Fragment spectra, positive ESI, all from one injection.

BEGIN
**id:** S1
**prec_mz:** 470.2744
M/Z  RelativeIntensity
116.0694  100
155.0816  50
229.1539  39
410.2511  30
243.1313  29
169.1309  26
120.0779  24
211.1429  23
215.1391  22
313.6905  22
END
Neutral losses: C2H4O2 to 410.2511. Small ions: 116.0694 C5H10NO2+. Eluted at 272 s.

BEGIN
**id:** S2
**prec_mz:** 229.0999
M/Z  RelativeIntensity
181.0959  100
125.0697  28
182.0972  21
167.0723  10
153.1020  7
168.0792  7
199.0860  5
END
Fragment formulas: 181.0959 C9H13N2O2+, 125.0697 C6H9N2O+. [M+H]+ of C10H16N2O2S; a weak lead is cyclo(methionylpropyl), CSCCC1NC(=O)C2CCCN2C1=O or something close to it. Eluted at 278 s.
Possible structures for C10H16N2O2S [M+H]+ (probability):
cyclo(methionylpropyl), CSCCC1NC(=O)C2CCCN2C1=O: 0.58
none of these: 0.42

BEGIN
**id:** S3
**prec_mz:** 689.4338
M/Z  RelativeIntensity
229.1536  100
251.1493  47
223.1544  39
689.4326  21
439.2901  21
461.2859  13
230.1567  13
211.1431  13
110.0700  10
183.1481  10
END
Fragments: 229.1536 C11H21N2O3+, 211.1431 C11H19N2O2+, 110.0700 C5H8N3+. [M+H]+ of C34H56N8O7; a weak lead is CC(C)CC(NC(=O)C1CCCN1C(=O)C(CC(C)C)NC(=O)C1CCCN1C(=O)C(CC(C)C)NC(=O)C(N)Cc1cnc[nH]1)C(=O)O or something close to it. Eluted at 282 s.
Possible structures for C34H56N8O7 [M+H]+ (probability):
CC(C)CC(NC(=O)C1CCCN1C(=O)C(CC(C)C)NC(=O)C1CCCN1C(=O)C(CC(C)C)NC(=O)C(N)Cc1cnc[nH]1)C(=O)O: 0.31
CC(C)CC(N)C(=O)NC(Cc1cnc[nH]1)C(=O)NC(CC(C)C)C(=O)N1CCCC1C(=O)NC(CC(C)C)C(=O)N1CCCC1C(=O)O: 0.04
none of these: 0.65

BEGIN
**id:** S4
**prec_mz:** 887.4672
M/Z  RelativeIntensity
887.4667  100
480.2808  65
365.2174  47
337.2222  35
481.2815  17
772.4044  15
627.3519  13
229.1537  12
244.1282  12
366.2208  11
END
Likely formula C46H62N8O10 ([M+H]+, ion C46H63N8O10+). Eluted at 300 s.
Possible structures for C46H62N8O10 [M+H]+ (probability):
CCC(C)C(NC(=O)C1CCCN1C(=O)CNC(=O)C1CCCN1C(=O)C(Cc1ccccc1)NC(=O)C1CCCN1C(=O)C(N)Cc1ccc(O)cc1)C(=O)N1CCCC1C(=O)O: 0.30
CC(C)CC(NC(=O)C1CCCN1C(=O)CNC(=O)C1CCCN1C(=O)C(Cc1ccccc1)NC(=O)C1CCCN1C(=O)C(N)Cc1ccc(O)cc1)C(=O)N1CCCC1C(=O)O (in silico): 0.03
none of these: 0.67

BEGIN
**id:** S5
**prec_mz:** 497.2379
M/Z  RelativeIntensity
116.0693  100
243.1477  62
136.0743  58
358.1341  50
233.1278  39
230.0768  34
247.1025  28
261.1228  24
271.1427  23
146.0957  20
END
Small ions: 146.0957 C10H12N+, 116.0693 C5H10NO2+. Eluted at 310 s.

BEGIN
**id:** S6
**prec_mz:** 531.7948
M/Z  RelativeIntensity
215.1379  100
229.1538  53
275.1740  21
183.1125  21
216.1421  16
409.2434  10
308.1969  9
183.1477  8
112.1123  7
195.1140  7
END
Small ions: 112.1123 C7H14N+. Eluted at 334 s.

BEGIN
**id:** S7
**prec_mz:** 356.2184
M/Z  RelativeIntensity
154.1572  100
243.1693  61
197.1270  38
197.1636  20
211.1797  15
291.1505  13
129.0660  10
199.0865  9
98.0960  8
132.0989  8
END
Likely formula C17H29N3O5 ([M+H]+, ion C17H30N3O5+). This scan alone may not settle the call. Eluted at 336 s.

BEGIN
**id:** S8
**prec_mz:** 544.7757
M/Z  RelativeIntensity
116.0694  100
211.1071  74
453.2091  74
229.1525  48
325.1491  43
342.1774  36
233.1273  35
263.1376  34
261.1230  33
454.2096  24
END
Small ions: 116.0694 C5H10NO2+. Eluted at 341 s.

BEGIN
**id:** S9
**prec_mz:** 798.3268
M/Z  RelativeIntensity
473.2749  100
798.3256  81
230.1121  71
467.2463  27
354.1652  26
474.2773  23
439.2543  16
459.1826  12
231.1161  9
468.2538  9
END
Likely formula C35H49N7O13 ([M+Na]+, ion C35H49N7NaO13+). Another ion of the same compound would help confirm this. Eluted at 345 s.

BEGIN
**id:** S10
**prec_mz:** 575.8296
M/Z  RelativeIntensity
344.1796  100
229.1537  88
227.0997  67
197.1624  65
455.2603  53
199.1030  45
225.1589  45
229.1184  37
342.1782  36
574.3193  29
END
No confident match or formula. Eluted at 346 s.

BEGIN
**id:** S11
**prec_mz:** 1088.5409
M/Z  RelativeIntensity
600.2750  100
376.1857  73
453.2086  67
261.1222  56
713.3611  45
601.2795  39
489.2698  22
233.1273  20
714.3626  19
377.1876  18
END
Best ion formula, uncertain: C53H74N11O14+. Eluted at 346 s.

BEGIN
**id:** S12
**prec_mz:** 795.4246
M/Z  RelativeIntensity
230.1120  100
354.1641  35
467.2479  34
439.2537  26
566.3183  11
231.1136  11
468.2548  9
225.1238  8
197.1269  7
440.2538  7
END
Main product ions: 440.2538 C25H34N3O4+, 230.1120 C9H16N3O4+, 225.1238 C11H17N2O3+, 197.1269 C10H17N2O2+. Likely formula C36H58N8O12 ([M+H]+, ion C36H59N8O12+). Eluted at 347 s.
Possible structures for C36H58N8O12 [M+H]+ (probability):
CCC(C)C(NC(=O)C(CCC(=O)O)NC(=O)C(CC(C)C)NC(=O)C1CCC(=O)N1)C(=O)NC(C(=O)N1CCCC1C(=O)NC(CC(N)=O)C(=O)O)C(C)C (in silico): 0.08
CCC(C)C(NC(=O)C1CCC(=O)N1)C(=O)NC(CCC(=O)O)C(=O)NC(C(=O)NC(C(=O)N1CCCC1C(=O)NC(CC(N)=O)C(=O)O)C(C)C)C(C)CC (in silico): 0.03
none of these: 0.89

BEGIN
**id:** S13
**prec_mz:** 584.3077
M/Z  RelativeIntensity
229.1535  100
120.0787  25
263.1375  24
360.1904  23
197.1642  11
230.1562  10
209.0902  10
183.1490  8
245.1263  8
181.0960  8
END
Fragments: 360.1904 C19H26N3O4+, 263.1375 C14H19N2O3+, 229.1535 C11H21N2O3+, 197.1642 C11H21N2O+, 183.1490 C10H19N2O+, 181.0960 C9H13N2O2+. Best ion formula, uncertain: C30H42N5O7+. Eluted at 352 s.

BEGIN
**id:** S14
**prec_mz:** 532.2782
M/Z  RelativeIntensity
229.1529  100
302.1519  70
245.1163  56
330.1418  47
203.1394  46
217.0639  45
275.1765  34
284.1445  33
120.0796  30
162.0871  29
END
Small ions: 120.0796 C8H10N+. Commonly read as 120.0796 (phenylalanine immonium), though other structures fit. Eluted at 354 s.

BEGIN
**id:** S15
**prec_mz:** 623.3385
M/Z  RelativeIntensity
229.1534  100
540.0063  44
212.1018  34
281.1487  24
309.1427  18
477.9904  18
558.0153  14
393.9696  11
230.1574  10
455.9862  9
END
Fragments: 229.1534 C11H21N2O3+, 212.1018 C9H14N3O3+. Best ion formula, uncertain: C29H47N6O9+. Eluted at 355 s.

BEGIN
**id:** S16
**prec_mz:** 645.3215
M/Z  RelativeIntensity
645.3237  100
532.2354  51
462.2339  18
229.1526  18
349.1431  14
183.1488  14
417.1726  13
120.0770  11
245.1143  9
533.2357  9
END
Likely formula C29H46N6O9 ([M+Na]+, ion C29H46N6NaO9+). This scan alone may not settle the call. Eluted at 357 s.

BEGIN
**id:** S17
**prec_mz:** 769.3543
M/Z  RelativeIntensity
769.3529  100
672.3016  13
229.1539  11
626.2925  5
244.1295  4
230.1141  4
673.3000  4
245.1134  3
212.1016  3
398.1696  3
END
Likely formula C39H50N6O9 ([M+Na]+, ion C39H50N6NaO9+). Another ion of the same compound would help confirm this. Eluted at 358 s.

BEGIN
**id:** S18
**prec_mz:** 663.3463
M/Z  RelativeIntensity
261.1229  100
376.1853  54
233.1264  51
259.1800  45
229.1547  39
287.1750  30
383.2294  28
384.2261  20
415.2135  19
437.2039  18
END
No confident match or formula. Eluted at 360 s.

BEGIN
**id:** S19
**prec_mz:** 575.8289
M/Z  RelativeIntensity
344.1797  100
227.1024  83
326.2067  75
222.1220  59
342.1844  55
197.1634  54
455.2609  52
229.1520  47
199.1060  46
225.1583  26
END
No confident match or formula. Eluted at 368 s.

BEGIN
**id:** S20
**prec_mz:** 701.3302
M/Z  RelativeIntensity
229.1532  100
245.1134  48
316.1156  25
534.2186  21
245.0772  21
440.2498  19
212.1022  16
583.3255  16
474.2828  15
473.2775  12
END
Ranked ion formulas (unconfirmed): C40H47F2N4O3S+ (100% of fragment height). Eluted at 374 s.

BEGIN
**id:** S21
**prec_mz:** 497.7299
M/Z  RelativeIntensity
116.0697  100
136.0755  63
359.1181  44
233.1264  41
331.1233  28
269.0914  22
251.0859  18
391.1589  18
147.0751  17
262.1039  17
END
Small ions: 147.0751 C5H11N2O3+, 136.0755 C8H10NO+, 116.0697 C5H10NO2+. Commonly read as 136.0755 (tyrosine immonium), though other structures fit. Eluted at 375 s.

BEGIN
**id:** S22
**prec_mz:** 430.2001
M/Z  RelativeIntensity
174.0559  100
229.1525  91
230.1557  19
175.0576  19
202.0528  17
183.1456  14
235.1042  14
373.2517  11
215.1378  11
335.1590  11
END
Best ion formula, uncertain: C19H32N3O6S+. This scan alone may not settle the call. Eluted at 376 s.

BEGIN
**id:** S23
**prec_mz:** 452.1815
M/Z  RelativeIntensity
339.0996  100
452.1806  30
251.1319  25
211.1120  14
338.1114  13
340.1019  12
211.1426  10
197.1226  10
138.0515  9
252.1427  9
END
Likely formula C19H31N3O6S ([M+Na]+, ion C19H31N3NaO6S+). This scan alone may not settle the call. Eluted at 378 s.

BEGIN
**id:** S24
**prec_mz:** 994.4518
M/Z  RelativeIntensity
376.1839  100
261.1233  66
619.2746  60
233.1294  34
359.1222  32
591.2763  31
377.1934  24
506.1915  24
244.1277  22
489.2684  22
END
Assigned ions: 261.1233 C14H17N2O3+, 244.1277 C10H18N3O4+. Best ion formula, uncertain: C47H64N9O15+. Eluted at 379 s.

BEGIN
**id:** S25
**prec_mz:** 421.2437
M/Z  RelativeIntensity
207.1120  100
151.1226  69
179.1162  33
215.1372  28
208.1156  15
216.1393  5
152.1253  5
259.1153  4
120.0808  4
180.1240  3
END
Likely formula C21H32N4O5 ([M+H]+, ion C21H33N4O5+). Eluted at 381 s.

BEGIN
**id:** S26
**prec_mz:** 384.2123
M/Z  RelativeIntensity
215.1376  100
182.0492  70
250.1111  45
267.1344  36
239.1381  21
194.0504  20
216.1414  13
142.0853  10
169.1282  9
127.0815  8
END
Best ion formula, uncertain: C18H30N3O6+. This scan alone may not settle the call. Eluted at 384 s.

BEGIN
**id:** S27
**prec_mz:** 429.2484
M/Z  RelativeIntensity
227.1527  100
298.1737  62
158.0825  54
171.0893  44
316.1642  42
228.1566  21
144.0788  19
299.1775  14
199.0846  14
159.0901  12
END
Fragment formulas: 316.1642 C17H22N3O3+, 298.1737 C14H24N3O4+, 227.1527 C15H19N2+, 199.0846 C12H11N2O+. Likely formula C23H32N4O4 ([M+H]+, ion C23H33N4O4+). Eluted at 388 s.

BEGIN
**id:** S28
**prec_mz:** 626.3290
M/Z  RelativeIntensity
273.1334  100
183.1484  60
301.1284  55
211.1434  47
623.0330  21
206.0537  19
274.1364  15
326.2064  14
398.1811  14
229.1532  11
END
Fragment formulas: 398.1811 C20H24N5O4+, 229.1532 C11H21N2O3+, 211.1434 C11H19N2O2+, 183.1484 C10H19N2O+. Likely formula C31H43N7O7 ([M+H]+, ion C31H44N7O7+). Eluted at 392 s.

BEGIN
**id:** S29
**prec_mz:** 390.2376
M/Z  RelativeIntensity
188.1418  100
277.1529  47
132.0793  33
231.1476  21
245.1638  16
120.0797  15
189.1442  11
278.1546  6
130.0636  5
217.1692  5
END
Assigned ions: 277.1529 C15H21N2O3+, 245.1638 C15H21N2O+, 231.1476 C14H19N2O+, 188.1418 C13H18N+. Best ion formula, uncertain: C21H32N3O4+. Eluted at 394 s.

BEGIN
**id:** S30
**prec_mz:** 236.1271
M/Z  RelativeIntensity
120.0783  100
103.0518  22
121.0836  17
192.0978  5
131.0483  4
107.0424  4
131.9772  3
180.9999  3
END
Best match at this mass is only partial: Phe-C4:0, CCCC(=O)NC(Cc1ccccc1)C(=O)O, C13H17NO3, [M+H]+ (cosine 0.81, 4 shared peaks). Ranked ion formulas (unconfirmed): C13H18NO3+ (35% of fragment height). Eluted at 400 s.

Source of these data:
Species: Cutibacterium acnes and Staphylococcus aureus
Acquired on: maXis
Method: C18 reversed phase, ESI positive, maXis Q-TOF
Material: culture supernatant XAD16 extract
Medium: BHI liquid medium
Setting: anaerobic culture
Strain: KPA171202 and JE2
Treatment: coculture
Project: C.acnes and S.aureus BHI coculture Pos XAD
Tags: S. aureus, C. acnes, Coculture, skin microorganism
